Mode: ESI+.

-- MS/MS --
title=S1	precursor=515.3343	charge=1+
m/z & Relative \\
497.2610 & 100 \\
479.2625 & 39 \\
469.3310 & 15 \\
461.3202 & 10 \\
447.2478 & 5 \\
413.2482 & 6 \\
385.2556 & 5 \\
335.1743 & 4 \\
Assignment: Neutral losses: CH2O2 to 469.3310. Ion formula C31H47O6+; adduct and structure open. A better scan would help confirm this. Much of the strong signal is not assigned to this ion. Eluted at 6.6 min.

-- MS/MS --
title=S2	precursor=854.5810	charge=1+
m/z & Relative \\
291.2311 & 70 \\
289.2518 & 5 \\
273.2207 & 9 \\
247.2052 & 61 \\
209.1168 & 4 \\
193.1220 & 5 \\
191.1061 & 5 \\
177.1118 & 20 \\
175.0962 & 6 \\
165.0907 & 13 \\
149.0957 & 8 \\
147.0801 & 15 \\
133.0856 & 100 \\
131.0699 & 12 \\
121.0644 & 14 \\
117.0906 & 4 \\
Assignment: Main product ions: 291.2311 C19H31O2+, 133.0856 C6H13O3+. [M+NH4]+ of C43H80O15; a weak lead is CCCCCCCCCc1ccc(OCCOCCOCCOCCOCCOCCOCCOCCOCCOCCOCCOCCOCCOCCO)cc1 or something close to it. Class: Phenol ethers. Confidence 0.52. Eluted at 6.3 min.
Chance of each structure for C43H80O15 [M+NH4]+: CCCCCCCCCc1ccc(OCCOCCOCCOCCOCCOCCOCCOCCOCCOCCOCCOCCOCCOCCO)cc1, p=0.23; CCC(C)CCC(CC)c1ccc(OCCOCCOCCOCCOCCOCCOCCOCCOCCOCCOCCOCCOCCOCCO)cc1, p=0.04; CCCCCCC(C)(C)c1ccc(OCCOCCOCCOCCOCCOCCOCCOCCOCCOCCOCCOCCOCCOCCO)cc1, p=0.03; other, p=0.70

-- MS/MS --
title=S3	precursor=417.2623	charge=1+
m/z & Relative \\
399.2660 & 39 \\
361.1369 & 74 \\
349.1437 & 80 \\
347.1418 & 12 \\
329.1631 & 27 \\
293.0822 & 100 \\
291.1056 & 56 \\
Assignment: Ion formula C25H37O5+; adduct and structure open. A better scan would help confirm this. Much of the strong signal is not assigned to this ion. Eluted at 6.4 min.

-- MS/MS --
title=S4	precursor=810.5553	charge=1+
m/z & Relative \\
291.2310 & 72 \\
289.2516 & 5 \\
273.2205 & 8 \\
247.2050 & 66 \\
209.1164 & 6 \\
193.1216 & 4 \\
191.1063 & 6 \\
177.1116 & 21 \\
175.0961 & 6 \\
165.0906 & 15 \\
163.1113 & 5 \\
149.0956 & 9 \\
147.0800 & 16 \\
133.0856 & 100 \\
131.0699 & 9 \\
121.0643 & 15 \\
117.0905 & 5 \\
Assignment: Main product ions: 291.2310 C19H31O2+, 247.2050 C17H27O+, 133.0856 C6H13O3+. [M+NH4]+ of C41H76O14; a weak lead is CCCCCCCCCc1ccc(OCCOCCOCCOCCOCCOCCOCCOCCOCCOCCOCCOCCOCCO)cc1 or something close to it. Class: Phenol ethers. Confidence 0.53. Eluted at 6.3 min.
Chance of each structure for C41H76O14 [M+NH4]+: CCCCCCCCCc1ccc(OCCOCCOCCOCCOCCOCCOCCOCCOCCOCCOCCOCCOCCO)cc1, p=0.38; CCC(C)CCC(CC)c1ccc(OCCOCCOCCOCCOCCOCCOCCOCCOCCOCCOCCOCCOCCO)cc1, p=0.06; CCCCCCC(C)(C)c1ccc(OCCOCCOCCOCCOCCOCCOCCOCCOCCOCCOCCOCCOCCO)cc1, p=0.05; CCCCCC(C)(CC)c1ccc(OCCOCCOCCOCCOCCOCCOCCOCCOCCOCCOCCOCCOCCO)cc1, p=0.04; other, p=0.47

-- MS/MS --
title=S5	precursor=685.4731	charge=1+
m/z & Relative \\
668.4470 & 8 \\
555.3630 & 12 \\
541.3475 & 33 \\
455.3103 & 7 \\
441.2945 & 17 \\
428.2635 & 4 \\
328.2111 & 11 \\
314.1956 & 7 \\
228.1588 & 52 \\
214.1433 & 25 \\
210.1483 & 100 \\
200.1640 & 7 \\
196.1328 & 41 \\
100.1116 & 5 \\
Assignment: Main product ions: 541.3475 C28H49N2O8+, 228.1588 C12H22NO3+, 210.1483 C12H20NO2+, 196.1328 C11H18NO2+. C35H65N4O9+; most likely C35H61N3O9 as [M+NH4]+. No structure assigned. Class: Peptidomimetics. Confidence 0.98. Eluted at 6.7 min.
Chance of each structure for C35H61N3O9 [M+NH4]+: Enniatin A1, CCC(C)C1C(=O)OC(C(C)C)C(=O)N(C)C(C(C)CC)C(=O)OC(C(C)C)C(=O)N(C)C(C(C)C)C(=O)OC(C(C)C)C(=O)N1C, p=0.10; CCC(C)C1C(=O)OC(C(C)C)C(=O)N(C)C(CC(C)C)C(=O)OC(C(C)C)C(=O)N(C)C(C(C)C)C(=O)OC(C(C)C)C(=O)N1C, p=0.03; other, p=0.87

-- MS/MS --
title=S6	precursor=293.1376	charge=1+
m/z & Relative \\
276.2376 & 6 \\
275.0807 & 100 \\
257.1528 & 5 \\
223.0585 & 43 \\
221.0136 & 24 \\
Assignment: Ion formula C16H21O5+; adduct and structure open. A better scan would help confirm this. Much of the strong signal is not assigned to this ion. Eluted at 6.3 min.

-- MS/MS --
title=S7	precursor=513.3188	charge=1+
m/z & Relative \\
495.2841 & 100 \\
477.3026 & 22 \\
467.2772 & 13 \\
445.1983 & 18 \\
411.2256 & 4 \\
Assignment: Neutral losses: C2H6O to 467.2772. Ion formula C31H45O6+; adduct and structure open. A better scan would help confirm this. Much of the strong signal is not assigned to this ion. Eluted at 6.4 min.

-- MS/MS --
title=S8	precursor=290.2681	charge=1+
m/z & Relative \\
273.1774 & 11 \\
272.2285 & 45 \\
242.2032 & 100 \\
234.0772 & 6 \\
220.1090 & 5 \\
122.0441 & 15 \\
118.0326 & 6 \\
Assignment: Ion formula C16H36NO3+; adduct and structure open. A better scan would help confirm this. Much of the strong signal is not assigned to this ion. Eluted at 6.5 min.

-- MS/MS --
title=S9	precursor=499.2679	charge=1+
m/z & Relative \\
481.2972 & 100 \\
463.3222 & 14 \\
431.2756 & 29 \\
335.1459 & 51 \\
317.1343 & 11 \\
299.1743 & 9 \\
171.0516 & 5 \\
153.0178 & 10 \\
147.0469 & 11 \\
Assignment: Tentative composition C29H39O7+. A better scan would help confirm this. Much of the strong signal is not assigned to this ion. Eluted at 6.5 min.

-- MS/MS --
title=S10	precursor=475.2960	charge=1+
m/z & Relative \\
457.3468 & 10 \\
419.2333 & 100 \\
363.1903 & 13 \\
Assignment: Neutral losses: C4H8 to 419.2333. Formula candidates: C28H44O4P+, score 0.20. Eluted at 6.7 min.

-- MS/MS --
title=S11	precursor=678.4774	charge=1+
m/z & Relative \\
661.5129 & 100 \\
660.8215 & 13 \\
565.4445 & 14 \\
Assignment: Ion formula C35H68NO11+; adduct and structure open. A better scan would help confirm this. Much of the strong signal is not assigned to this ion. Eluted at 6.5 min.

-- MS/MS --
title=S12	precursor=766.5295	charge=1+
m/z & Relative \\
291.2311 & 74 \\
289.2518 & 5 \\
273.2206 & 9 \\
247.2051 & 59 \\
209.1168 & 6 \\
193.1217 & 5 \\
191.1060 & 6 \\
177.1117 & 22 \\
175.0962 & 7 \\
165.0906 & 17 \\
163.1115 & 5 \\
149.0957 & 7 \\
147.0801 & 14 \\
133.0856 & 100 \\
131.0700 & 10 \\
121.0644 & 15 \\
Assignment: Assigned ions: 291.2311 C19H31O2+, 247.2051 C17H27O+, 133.0856 C6H13O3+. [M+NH4]+ of C39H72O13; a weak lead is CCCCCCCCCc1ccc(OCCOCCOCCOCCOCCOCCOCCOCCOCCOCCOCCOCCO)cc1 or something close to it. Class: Phenol ethers. Confidence 0.53. Eluted at 6.4 min.
Chance of each structure for C39H72O13 [M+NH4]+: CCCCCCCCCc1ccc(OCCOCCOCCOCCOCCOCCOCCOCCOCCOCCOCCOCCO)cc1, p=0.36; CCC(C)CCC(CC)c1ccc(OCCOCCOCCOCCOCCOCCOCCOCCOCCOCCOCCOCCO)cc1, p=0.04; CCCCCCC(C)(C)c1ccc(OCCOCCOCCOCCOCCOCCOCCOCCOCCOCCOCCOCCO)cc1, p=0.03; other, p=0.57

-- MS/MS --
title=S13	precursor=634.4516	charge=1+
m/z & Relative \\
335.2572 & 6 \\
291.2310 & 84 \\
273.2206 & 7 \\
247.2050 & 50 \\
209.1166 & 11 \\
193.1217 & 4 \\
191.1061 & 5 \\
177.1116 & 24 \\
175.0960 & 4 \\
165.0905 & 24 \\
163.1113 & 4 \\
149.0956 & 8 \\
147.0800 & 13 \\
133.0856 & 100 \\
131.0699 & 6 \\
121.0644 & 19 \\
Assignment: Main product ions: 291.2310 C19H31O2+, 133.0856 C6H13O3+. Tentatively Nonoxynol-9, CCCCCCCCCc1ccc(OCCOCCOCCOCCOCCOCCOCCOCCOCCO)cc1 (C33H60O10, [M+NH4]+). Class: Phenol ethers. Confidence 0.52. Eluted at 6.6 min.
Chance of each structure for C33H60O10 [M+NH4]+: Nonoxynol-9, CCCCCCCCCc1ccc(OCCOCCOCCOCCOCCOCCOCCOCCOCCO)cc1, p=0.52; CCC(C)CCC(CC)c1ccc(OCCOCCOCCOCCOCCOCCOCCOCCOCCO)cc1, p=0.07; CCC(C)CC(C)(CC)c1ccc(OCCOCCOCCOCCOCCOCCOCCOCCOCCO)cc1, p=0.06; CCCCCCC(C)(C)c1ccc(OCCOCCOCCOCCOCCOCCOCCOCCOCCO)cc1, p=0.05; other, p=0.30

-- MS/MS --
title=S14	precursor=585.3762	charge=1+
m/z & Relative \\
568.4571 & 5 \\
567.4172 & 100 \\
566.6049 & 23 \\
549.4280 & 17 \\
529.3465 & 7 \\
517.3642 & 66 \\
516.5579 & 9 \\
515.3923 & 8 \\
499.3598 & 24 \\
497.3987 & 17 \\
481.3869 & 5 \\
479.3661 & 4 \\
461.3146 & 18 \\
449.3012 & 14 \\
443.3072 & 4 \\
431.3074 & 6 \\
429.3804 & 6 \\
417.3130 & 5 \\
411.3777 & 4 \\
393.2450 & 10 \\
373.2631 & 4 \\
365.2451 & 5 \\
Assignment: Peaks explained: 497.3987 C33H53O3+, 417.3130 C30H41O+. Tentative composition C35H53O7+. Much of the strong signal is not assigned to this ion. Eluted at 6.7 min.

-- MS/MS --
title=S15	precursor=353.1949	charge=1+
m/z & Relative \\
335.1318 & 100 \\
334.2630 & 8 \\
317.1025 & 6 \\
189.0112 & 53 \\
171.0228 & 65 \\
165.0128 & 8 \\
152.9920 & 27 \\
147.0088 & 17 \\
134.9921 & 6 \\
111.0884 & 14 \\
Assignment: Ion formula C19H29O6+; adduct and structure open. A better scan would help confirm this. Much of the strong signal is not assigned to this ion. Eluted at 6.7 min.

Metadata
Source given for the study: soil microbial community
Acquired on: LTQ Orbitrap Velos Pro
Study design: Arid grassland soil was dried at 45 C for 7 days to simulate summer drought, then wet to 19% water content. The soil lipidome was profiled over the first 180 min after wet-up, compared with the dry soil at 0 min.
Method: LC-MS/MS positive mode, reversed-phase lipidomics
Material: arid grassland soil
Treatment: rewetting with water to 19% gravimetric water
Time: 10 min after wet-up
Project: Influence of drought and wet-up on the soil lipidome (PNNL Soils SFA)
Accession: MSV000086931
